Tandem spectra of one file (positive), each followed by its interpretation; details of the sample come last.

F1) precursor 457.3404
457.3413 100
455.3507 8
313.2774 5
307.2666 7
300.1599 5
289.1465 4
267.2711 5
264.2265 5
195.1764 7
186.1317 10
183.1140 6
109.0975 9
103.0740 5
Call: Ion formula probably C28H45N2O3+. This scan alone may not settle the call. Retention 533 s.

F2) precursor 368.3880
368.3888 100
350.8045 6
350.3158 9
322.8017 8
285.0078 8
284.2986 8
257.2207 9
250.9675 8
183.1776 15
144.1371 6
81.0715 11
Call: Ion formula probably C24H50NO+. Retention 533 s.

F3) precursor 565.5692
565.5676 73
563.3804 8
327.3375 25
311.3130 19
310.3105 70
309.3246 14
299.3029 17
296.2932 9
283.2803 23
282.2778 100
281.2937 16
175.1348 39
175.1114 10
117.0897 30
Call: Ion formula probably C36H73N2O2+. This scan alone may not settle the call. Estimated probability 0.81. Retention 539 s.
Structure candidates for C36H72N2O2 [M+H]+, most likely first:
- N-[2-(hexadecanoylamino)ethyl]octadecanamide, CCCCCCCCCCCCCCCCCC(=O)NCCNC(=O)CCCCCCCCCCCCCCC 0.15
- N-[4-(hexadecanoylamino)butyl]hexadecanamide, CCCCCCCCCCCCCCCC(=O)NCCCCNC(=O)CCCCCCCCCCCCCCC 0.10
- not listed 0.75
Assigned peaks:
- m/z 565.5676 C36H73N2O2+ (precursor)
- m/z 327.3375 C20H43N2O+
- m/z 310.3105 C20H40NO+
- m/z 309.3246 C20H41N2+
- m/z 296.2932 C19H38NO+
- m/z 282.2778 C18H36NO+
- m/z 281.2937 C18H37N2+
- m/z 175.1348 C12H17N+•
- m/z 175.1114 C12H15O+

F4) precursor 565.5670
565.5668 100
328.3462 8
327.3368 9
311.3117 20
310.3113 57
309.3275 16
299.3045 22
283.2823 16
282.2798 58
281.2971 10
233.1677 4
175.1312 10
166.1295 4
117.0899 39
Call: Likely N-[2-(hexadecanoylamino)ethyl]octadecanamide, CCCCCCCCCCCCCCCCCC(=O)NCCNC(=O)CCCCCCCCCCCCCCC or a close isomer (C36H72N2O2, [M+H]+). Class: Fatty Acyls. Estimated probability 0.74. Retention 540 s.
Structure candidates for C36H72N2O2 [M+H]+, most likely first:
- N-[2-(hexadecanoylamino)ethyl]octadecanamide, CCCCCCCCCCCCCCCCCC(=O)NCCNC(=O)CCCCCCCCCCCCCCC 0.74
- not listed 0.26
Assigned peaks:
- m/z 565.5668 C36H73N2O2+ (precursor)
- m/z 327.3368 C20H43N2O+
- m/z 310.3113 C20H40NO+
- m/z 309.3275 C20H41N2+
- m/z 299.3045 C18H39N2O+
- m/z 282.2798 C18H36NO+
- m/z 117.0899 C6H13O2+

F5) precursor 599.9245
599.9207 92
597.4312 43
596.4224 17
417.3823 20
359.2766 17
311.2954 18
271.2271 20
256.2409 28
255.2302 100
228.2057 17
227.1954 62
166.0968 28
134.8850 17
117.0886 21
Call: Low-mass fragments fit 166.0968 C8H12N3O+. Formula: undetermined. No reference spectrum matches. Retention 541 s.

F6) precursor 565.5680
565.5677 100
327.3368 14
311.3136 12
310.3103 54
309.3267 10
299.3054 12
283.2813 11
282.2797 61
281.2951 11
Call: Likely N-[2-(hexadecanoylamino)ethyl]octadecanamide, CCCCCCCCCCCCCCCCCC(=O)NCCNC(=O)CCCCCCCCCCCCCCC or a close isomer (C36H72N2O2, [M+H]+). Class: Fatty Acyls. Estimated probability 0.73. Retention 544 s.
Structure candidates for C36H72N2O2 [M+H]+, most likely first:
- N-[2-(hexadecanoylamino)ethyl]octadecanamide, CCCCCCCCCCCCCCCCCC(=O)NCCNC(=O)CCCCCCCCCCCCCCC 0.73
- not listed 0.27
Assigned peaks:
- m/z 565.5677 C36H73N2O2+ (precursor)
- m/z 327.3368 C20H43N2O+
- m/z 310.3103 C20H40NO+
- m/z 309.3267 C20H41N2+
- m/z 299.3054 C18H39N2O+
- m/z 282.2797 C18H36NO+
- m/z 281.2951 C18H37N2+

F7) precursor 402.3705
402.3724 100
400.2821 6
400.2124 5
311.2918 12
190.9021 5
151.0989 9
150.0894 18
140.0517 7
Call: Ion formula probably C27H48NO+. This scan alone may not settle the call. Retention 545 s.

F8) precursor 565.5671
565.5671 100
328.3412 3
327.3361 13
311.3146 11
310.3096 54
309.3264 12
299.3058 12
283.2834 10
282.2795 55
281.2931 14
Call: Likely N-[2-(hexadecanoylamino)ethyl]octadecanamide, CCCCCCCCCCCCCCCCCC(=O)NCCNC(=O)CCCCCCCCCCCCCCC or a close isomer (C36H72N2O2, [M+H]+). Class: Fatty Acyls. Estimated probability 0.73. Retention 545 s.
Structure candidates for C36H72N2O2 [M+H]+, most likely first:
- N-[2-(hexadecanoylamino)ethyl]octadecanamide, CCCCCCCCCCCCCCCCCC(=O)NCCNC(=O)CCCCCCCCCCCCCCC 0.73
- not listed 0.27
Assigned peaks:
- m/z 565.5671 C36H73N2O2+ (precursor)
- m/z 327.3361 C20H43N2O+
- m/z 310.3096 C20H40NO+
- m/z 309.3264 C20H41N2+
- m/z 299.3058 C18H39N2O+
- m/z 282.2795 C18H36NO+
- m/z 281.2931 C18H37N2+

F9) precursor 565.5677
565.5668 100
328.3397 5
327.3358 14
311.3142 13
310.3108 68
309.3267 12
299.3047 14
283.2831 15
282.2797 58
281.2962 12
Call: Likely N-[2-(hexadecanoylamino)ethyl]octadecanamide, CCCCCCCCCCCCCCCCCC(=O)NCCNC(=O)CCCCCCCCCCCCCCC or a close isomer (C36H72N2O2, [M+H]+). Class: Fatty Acyls. Estimated probability 0.73. Retention 546 s.
Structure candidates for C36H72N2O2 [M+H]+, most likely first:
- N-[2-(hexadecanoylamino)ethyl]octadecanamide, CCCCCCCCCCCCCCCCCC(=O)NCCNC(=O)CCCCCCCCCCCCCCC 0.73
- not listed 0.27
Assigned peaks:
- m/z 565.5668 C36H73N2O2+ (precursor)
- m/z 327.3358 C20H43N2O+
- m/z 310.3108 C20H40NO+
- m/z 309.3267 C20H41N2+
- m/z 299.3047 C18H39N2O+
- m/z 282.2797 C18H36NO+
- m/z 281.2962 C18H37N2+

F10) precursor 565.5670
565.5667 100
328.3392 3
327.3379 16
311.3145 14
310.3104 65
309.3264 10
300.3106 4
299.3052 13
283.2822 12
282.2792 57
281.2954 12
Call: Likely N-[2-(hexadecanoylamino)ethyl]octadecanamide, CCCCCCCCCCCCCCCCCC(=O)NCCNC(=O)CCCCCCCCCCCCCCC or a close isomer (C36H72N2O2, [M+H]+). Class: Fatty Acyls. Estimated probability 0.73. Retention 547 s.
Structure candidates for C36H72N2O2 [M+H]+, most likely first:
- N-[2-(hexadecanoylamino)ethyl]octadecanamide, CCCCCCCCCCCCCCCCCC(=O)NCCNC(=O)CCCCCCCCCCCCCCC 0.73
- not listed 0.27
Assigned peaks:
- m/z 565.5667 C36H73N2O2+ (precursor)
- m/z 327.3379 C20H43N2O+
- m/z 310.3104 C20H40NO+
- m/z 309.3264 C20H41N2+
- m/z 299.3052 C18H39N2O+
- m/z 282.2792 C18H36NO+
- m/z 281.2954 C18H37N2+

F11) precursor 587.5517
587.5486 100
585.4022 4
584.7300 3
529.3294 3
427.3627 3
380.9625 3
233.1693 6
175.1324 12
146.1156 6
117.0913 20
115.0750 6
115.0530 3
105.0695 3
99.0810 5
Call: Ion formula probably C36H72N2NaO2+. Another ion of the same compound would help confirm this. Estimated probability 0.60. Retention 547 s.
Assigned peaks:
- m/z 587.5486 C36H72N2NaO2+ (precursor)
- m/z 117.0913 C6H13O2+
- m/z 115.0750 C6H11O2+
- m/z 105.0695 C8H9+
- m/z 99.0810 C6H11O+

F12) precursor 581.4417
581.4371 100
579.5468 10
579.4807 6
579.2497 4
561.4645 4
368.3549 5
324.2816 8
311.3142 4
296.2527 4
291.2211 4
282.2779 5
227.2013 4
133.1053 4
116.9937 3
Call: Ion formula probably C32H62NaO7+. Another ion of the same compound would help confirm this. Retention 549 s.

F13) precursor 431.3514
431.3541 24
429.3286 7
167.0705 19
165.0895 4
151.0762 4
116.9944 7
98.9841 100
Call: Ion formula probably C28H47O3+. This scan alone may not settle the call. Some main peaks are unassigned, so the spectrum may be mixed. Retention 550 s.

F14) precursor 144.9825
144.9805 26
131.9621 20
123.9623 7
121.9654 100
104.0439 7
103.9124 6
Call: Likely inorganic or metal-containing ion. Estimated probability 0.80. Retention 550 s.

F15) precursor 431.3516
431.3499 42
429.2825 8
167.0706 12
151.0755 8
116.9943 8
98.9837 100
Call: Ion formula probably C28H47O3+. This scan alone may not settle the call. Some main peaks are unassigned, so the spectrum may be mixed. Retention 551 s.

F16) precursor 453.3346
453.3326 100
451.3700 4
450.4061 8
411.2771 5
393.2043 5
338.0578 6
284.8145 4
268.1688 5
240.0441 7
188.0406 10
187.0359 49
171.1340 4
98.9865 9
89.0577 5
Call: Ion formula probably C30H45O3+. This scan alone may not settle the call. Retention 551 s.

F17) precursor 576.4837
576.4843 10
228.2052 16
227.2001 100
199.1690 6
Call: [M+NH4]+ of C32H62O7; a weak lead is CCCCCCCCCCCC(=O)OCCOCCOCCOCCOC(=O)CCCCCCCCCCC or something close to it. Class: Glycerolipids. Estimated probability 0.66. Retention 552 s.
Structure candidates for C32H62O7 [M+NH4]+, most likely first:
- CCCCCCCCCCCC(=O)OCCOCCOCCOCCOC(=O)CCCCCCCCCCC 0.66
- not listed 0.34
Assigned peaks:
- m/z 576.4843 C32H66NO7+ (precursor)
- m/z 227.2001 C14H27O2+
- m/z 199.1690 C12H23O2+

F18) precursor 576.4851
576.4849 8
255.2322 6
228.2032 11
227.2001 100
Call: Ion formula probably C32H66NO7+. Another ion of the same compound would help confirm this. Estimated probability 0.78. Retention 552 s.
Assigned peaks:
- m/z 576.4849 C32H66NO7+ (precursor)
- m/z 255.2322 C16H31O2+
- m/z 227.2001 C14H27O2+

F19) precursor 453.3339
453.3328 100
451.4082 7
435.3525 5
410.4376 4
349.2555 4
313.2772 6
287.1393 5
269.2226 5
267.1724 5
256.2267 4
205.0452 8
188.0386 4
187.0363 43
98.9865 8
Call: The ion is C30H45O3+. This scan alone may not settle the call. Retention 553 s.

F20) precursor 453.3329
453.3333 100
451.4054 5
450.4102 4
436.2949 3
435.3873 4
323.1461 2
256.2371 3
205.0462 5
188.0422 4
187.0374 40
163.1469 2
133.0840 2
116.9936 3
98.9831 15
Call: Ion formula probably C30H45O3+. This scan alone may not settle the call. Retention 553 s.

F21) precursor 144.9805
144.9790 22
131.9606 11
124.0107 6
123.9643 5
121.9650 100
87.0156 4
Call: Likely inorganic or metal-containing ion. Estimated probability 0.80. Retention 554 s.

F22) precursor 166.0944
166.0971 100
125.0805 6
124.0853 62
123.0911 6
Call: Ion formula probably C10H13O2+. What was isolated is the M+1 isotope of that ion. Retention 554 s.

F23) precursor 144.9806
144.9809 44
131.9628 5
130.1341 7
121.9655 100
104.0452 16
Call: Ion formula probably C2H7ClO3P+. This scan alone may not settle the call. Some main peaks are unassigned, so the spectrum may be mixed. Retention 555 s.

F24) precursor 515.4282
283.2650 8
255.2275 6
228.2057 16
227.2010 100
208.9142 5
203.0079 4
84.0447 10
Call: C30H59O6+; most likely C30H58O6 as [M+H]+. No structure assigned. This scan alone may not settle the call. Estimated probability 0.92. Retention 557 s.
Structure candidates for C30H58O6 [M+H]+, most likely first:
- 2-[2-(2-dodecanoyloxyethoxy)ethoxy]ethyl dodecanoate, CCCCCCCCCCCC(=O)OCCOCCOCCOC(=O)CCCCCCCCCCC 0.41
- not listed 0.59
Assigned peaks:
- m/z 227.2010 C14H27O2+

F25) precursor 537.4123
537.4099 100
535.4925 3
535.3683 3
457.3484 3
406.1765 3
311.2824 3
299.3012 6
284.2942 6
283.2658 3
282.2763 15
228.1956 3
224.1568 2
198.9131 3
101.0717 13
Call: Ion formula probably C30H58NaO6+. Another ion of the same compound would help confirm this. Retention 558 s.

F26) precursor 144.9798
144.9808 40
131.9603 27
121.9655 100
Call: Likely inorganic or metal-containing ion. Estimated probability 0.80. Retention 560 s.

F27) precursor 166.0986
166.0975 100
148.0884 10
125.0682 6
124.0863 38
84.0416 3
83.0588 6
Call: Losses from the precursor: H2O to 148.0884. Low-mass fragments fit 124.0863 C6H10N3+. Formula: undetermined. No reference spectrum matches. Retention 561 s.

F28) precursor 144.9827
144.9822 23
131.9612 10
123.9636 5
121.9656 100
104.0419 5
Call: Likely inorganic or metal-containing ion. Estimated probability 0.80. Retention 561 s.

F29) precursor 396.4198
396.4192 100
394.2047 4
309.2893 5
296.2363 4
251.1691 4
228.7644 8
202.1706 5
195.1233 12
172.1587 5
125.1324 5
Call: Ion formula probably C26H54NO+. This scan alone may not settle the call. Retention 563 s.

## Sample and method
Species: Homo sapiens
Acquired on: maXis impact HD
Preparation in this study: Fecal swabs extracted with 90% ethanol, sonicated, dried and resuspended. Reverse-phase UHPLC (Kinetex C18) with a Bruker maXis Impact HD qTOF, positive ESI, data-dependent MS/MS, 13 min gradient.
Extract: 90% ethanol-water
Method: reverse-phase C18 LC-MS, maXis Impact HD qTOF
Material: stool (fecal swab)
Study: American Gut Phase 1 - Metabolomics
Keywords: human, stool, fecal, metabolome
Accession: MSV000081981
